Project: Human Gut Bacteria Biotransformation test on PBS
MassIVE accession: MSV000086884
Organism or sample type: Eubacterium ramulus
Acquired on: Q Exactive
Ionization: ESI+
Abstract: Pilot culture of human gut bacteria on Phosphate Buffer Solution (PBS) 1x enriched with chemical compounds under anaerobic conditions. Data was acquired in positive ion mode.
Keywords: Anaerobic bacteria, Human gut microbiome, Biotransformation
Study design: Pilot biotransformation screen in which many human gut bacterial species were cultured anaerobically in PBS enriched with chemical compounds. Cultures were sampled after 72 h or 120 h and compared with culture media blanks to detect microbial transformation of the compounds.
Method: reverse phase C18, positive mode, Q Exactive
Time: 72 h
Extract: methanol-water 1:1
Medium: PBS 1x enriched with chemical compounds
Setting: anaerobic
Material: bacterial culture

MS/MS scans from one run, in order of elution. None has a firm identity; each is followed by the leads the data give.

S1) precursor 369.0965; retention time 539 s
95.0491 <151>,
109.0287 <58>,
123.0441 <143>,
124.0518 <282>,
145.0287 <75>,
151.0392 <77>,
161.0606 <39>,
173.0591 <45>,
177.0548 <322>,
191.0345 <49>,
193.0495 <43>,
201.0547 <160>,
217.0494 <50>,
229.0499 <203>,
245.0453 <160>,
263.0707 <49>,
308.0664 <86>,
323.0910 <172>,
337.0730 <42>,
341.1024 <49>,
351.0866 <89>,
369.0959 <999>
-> Tentative composition C20H17O7+.
Annotated peaks: m/z 369.0959 C20H17O7+ precursor; m/z 351.0866 C20H15O6+; m/z 341.1024 C19H17O6+; m/z 323.0910 C19H15O5+; m/z 263.0707 C17H11O3+; m/z 245.0453 C13H9O5+; m/z 229.0499 C13H9O4+; m/z 217.0494 C12H9O4+; m/z 201.0547 C12H9O3+; m/z 193.0495 C10H9O4+; m/z 191.0345 C10H7O4+; m/z 177.0548 C10H9O3+; m/z 173.0591 C11H9O2+; m/z 161.0606 C10H9O2+; m/z 151.0392 C8H7O3+; m/z 145.0287 C9H5O2+; m/z 124.0518 C7H8O2+•; m/z 123.0441 C7H7O2+; m/z 109.0287 C6H5O2+; m/z 95.0491 C6H7O+

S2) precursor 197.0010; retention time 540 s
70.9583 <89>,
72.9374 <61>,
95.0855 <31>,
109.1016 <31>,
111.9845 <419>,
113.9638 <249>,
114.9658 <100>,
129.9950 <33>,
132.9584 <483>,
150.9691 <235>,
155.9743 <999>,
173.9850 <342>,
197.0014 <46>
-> Reads as inorganic or metal-containing ion.

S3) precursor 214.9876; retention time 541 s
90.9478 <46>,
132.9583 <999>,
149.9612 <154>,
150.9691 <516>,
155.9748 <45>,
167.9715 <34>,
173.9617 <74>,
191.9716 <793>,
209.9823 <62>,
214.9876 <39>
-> Reads as inorganic or metal-containing ion.

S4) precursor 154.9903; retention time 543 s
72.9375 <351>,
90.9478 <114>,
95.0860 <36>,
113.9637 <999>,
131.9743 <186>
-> Reads as inorganic or metal-containing ion.

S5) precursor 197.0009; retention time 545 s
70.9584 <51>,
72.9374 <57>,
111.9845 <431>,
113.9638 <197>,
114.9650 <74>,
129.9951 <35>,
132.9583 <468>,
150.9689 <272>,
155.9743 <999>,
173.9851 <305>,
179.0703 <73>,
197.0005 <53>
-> Reads as inorganic or metal-containing ion.

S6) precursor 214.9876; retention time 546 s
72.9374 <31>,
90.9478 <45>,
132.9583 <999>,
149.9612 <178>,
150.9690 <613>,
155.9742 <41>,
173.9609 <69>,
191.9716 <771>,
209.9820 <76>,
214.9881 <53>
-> Reads as inorganic or metal-containing ion.

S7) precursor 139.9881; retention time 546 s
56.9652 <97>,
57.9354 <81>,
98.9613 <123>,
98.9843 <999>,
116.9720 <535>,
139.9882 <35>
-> Reads as inorganic or metal-containing ion.

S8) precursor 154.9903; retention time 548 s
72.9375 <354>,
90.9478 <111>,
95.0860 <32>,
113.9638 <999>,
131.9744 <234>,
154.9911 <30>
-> Reads as inorganic or metal-containing ion.
